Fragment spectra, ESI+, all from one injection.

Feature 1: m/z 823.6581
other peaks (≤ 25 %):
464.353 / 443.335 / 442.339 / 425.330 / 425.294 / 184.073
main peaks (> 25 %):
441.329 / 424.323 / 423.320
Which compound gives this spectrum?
Ion formula C54H88NaO4+; adduct and structure open. This scan alone may not settle the call. Eluted at 8.0 min.

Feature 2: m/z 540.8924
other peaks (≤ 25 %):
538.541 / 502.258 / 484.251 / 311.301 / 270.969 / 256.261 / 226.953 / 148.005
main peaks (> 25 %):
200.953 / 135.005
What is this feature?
Reads as inorganic or metal-containing ion. Eluted at 8.5 min.

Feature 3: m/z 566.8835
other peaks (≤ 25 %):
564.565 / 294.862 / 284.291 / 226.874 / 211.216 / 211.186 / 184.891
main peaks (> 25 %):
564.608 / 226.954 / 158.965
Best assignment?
Reads as inorganic or metal-containing ion. This scan alone may not settle the call. Eluted at 8.9 min.

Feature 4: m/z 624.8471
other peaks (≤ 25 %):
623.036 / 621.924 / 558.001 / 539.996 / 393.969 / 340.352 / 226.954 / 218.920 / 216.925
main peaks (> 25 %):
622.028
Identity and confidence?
Reads as inorganic or metal-containing ion. This scan alone may not settle the call. Eluted at 9.3 min.

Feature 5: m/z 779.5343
other peaks (≤ 25 %):
711.536 / 652.458 / 652.390 / 529.476 / 528.478 [C35H62NO2+] / 226.953 / 200.954 / 158.965 / 146.983
main peaks (> 25 %):
184.073 [C5H15NO4P+]
What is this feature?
Likely formula C43H77N2O9P ([M+H-H2O]+, ion C43H76N2O8P+). Eluted at 8.4 min.

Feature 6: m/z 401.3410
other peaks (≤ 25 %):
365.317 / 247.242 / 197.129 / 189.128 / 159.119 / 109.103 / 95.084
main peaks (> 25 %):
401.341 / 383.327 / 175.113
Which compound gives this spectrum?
Ion formula C27H45O2+; adduct and structure open. Eluted at 8.0 min.

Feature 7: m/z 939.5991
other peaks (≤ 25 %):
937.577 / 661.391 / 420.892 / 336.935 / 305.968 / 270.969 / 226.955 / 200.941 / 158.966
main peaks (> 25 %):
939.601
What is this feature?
Ion formula probably C49H89NaO13P+. This scan alone may not settle the call. Eluted at 8.6 min.

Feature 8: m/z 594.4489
other peaks (≤ 25 %):
258.116 / 216.938 / 210.194 / 200.953 / 184.041 / 183.966 / 175.150 [C13H19+] / 124.996
main peaks (> 25 %):
184.075 / 104.109
Which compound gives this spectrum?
Likely the lipid LPC 23:0 (C31H64NO7P, [M+H]+). Eluted at 8.0 min.

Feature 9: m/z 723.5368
other peaks (≤ 25 %):
665.485 / 664.469 [C38H67NO6P+ loss of C3H9N] / 541.486 / 540.464 / 380.951 / 244.981 / 226.955 / 200.963 / 146.982
main peaks (> 25 %):
184.073 [C5H15NO4P+]
Which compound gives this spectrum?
Ion formula probably C41H76N2O6P+. Eluted at 8.1 min.

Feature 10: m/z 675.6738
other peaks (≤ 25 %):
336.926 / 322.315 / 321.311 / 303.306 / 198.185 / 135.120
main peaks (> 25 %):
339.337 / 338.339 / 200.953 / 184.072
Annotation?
The ion at 338.339 would be the monomer if this is a proton-bound dimer. Eluted at 8.3 min.

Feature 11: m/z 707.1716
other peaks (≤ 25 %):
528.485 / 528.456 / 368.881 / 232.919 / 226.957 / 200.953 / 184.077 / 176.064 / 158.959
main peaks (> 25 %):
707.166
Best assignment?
Reads as siloxane background ion. This scan alone may not settle the call. Eluted at 8.6 min.

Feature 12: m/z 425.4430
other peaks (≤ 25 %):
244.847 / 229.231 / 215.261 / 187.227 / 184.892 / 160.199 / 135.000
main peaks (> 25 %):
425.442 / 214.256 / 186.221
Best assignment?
Candidate ion formulas, none certain: C27H57N2O+ (score 0.11, explains 47%). Eluted at 9.0 min.

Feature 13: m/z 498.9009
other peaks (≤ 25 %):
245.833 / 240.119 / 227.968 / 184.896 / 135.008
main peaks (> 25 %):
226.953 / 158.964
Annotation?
Reads as inorganic or metal-containing ion. Eluted at 9.3 min.

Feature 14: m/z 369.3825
other peaks (≤ 25 %):
229.228 [C13H29N2O+] / 215.256 / 214.256 [C14H32N+] / 214.222 / 187.225 / 159.193 / 130.158
main peaks (> 25 %):
369.382 [precursor] / 186.221 [C12H28N+] / 158.191 [C10H24N+]
Identity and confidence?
Likely formula C23H48N2O ([M+H]+, ion C23H49N2O+). Class: Organic carbonic acids and derivatives. Eluted at 8.2 min.
Chance of each structure for C23H48N2O [M+H]+: 1-decyl-3-dodecylurea, CCCCCCCCCCCCNC(=O)NCCCCCCCCCC (0.44) | 1-octyl-3-tetradecylurea, CCCCCCCCCCCCCCNC(=O)NCCCCCCCC (0.24) | other (0.32)

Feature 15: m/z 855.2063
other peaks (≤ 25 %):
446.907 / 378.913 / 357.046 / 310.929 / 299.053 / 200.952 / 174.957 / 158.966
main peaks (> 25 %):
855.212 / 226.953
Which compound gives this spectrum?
Ion formula probably C42H40NaO18+. This scan alone may not settle the call. Eluted at 9.3 min.

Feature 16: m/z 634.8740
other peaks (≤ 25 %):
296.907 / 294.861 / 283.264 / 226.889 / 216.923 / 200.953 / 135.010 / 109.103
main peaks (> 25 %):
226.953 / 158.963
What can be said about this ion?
Reads as inorganic or metal-containing ion. This scan alone may not settle the call. Eluted at 9.1 min.

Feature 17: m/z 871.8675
other peaks (≤ 25 %):
449.433 / 430.921 / 336.932 / 336.913 / 270.980 / 226.954 / 200.954 / 135.004
main peaks (> 25 %):
448.433 [C28H54N3O+] / 447.426 [C30H55O2+]
Which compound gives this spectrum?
[2M+Na]+ of C27H56N2O; a weak lead is 1-dodecyl-3-tetradecylurea, CCCCCCCCCCCCCCNC(=O)NCCCCCCCCCCCC or something close to it. This ion alone may not settle the call. Eluted at 9.1 min.

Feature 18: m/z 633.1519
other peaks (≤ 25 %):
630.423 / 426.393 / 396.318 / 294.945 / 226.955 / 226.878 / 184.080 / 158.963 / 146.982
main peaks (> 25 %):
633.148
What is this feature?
Reads as siloxane background ion. This scan alone may not settle the call. Eluted at 8.1 min.

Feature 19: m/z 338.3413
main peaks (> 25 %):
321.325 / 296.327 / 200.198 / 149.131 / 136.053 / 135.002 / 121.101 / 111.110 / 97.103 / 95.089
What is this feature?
Ion formula probably C22H44NO+. This scan alone may not settle the call. Much of the strong signal is not assigned to this ion. Eluted at 8.7 min.

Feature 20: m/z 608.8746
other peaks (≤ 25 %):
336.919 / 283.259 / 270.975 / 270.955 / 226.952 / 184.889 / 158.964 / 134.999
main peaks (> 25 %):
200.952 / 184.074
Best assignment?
Reads as inorganic or metal-containing ion. Eluted at 8.5 min.

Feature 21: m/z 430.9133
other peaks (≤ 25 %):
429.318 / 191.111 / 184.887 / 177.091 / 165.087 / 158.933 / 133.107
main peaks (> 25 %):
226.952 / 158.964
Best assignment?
Reads as inorganic or metal-containing ion. Eluted at 8.9 min.

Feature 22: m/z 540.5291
other peaks (≤ 25 %):
312.297 / 285.304 / 284.296 [C18H38NO+] / 284.266 / 274.262 / 257.263 / 200.941
main peaks (> 25 %):
311.291 / 283.262 [C18H35O2+] / 256.267 [C16H34NO+]
What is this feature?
Ion formula probably C34H70NO3+. This scan alone may not settle the call. Eluted at 7.9 min.

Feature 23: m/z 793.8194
other peaks (≤ 25 %):
399.418 / 398.415 / 398.328 / 397.298 / 226.953 / 200.950 / 186.221 [C12H28N+] / 184.075 / 158.967
main peaks (> 25 %):
397.413 [C25H53N2O+]
What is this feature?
Ion formula probably C50H105N4O2+. Eluted at 8.7 min.

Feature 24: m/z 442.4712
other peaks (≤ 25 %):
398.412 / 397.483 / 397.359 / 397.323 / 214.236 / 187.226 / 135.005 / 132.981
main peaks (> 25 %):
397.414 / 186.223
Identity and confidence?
Mass differences fit C2H7N to 397.414. Candidate ion formulas, none certain: C27H60N3O+ (score 0.20, explains 51%). Eluted at 8.7 min.

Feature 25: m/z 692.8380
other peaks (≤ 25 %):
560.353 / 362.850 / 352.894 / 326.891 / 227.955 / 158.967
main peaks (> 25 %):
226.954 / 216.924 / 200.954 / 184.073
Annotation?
Reads as inorganic or metal-containing ion. Eluted at 8.9 min.

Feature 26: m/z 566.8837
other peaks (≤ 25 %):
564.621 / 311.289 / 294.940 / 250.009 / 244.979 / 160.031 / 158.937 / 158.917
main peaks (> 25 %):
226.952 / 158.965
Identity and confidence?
Reads as inorganic or metal-containing ion. Eluted at 9.3 min.

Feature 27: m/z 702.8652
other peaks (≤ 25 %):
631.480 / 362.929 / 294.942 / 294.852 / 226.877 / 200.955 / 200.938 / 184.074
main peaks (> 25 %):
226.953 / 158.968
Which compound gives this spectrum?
Reads as salt cluster ion (C10O10F15Na6+). Eluted at 9.0 min.

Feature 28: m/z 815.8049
other peaks (≤ 25 %):
421.397 / 184.075
main peaks (> 25 %):
420.396 / 419.395 [C25H52N2NaO+]
What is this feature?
Ion formula probably C50H104N4NaO2+. This ion alone may not settle the call. Eluted at 8.7 min.

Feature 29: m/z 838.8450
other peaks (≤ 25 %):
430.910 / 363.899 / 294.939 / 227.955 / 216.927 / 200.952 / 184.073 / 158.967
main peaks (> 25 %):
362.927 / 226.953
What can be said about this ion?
Reads as salt cluster ion (C12H8O20F6Na11+). Eluted at 9.1 min.

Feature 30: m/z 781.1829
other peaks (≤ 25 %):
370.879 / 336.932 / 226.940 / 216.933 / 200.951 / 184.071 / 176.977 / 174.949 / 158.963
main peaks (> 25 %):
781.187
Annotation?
Reads as siloxane background ion. This scan alone may not settle the call. Eluted at 8.9 min.

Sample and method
Source given for the study: animalia
MS platform: maXis
Preparation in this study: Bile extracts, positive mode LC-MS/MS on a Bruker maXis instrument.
Material: bile
Method: positive mode LC-MS/MS, maXis
Project: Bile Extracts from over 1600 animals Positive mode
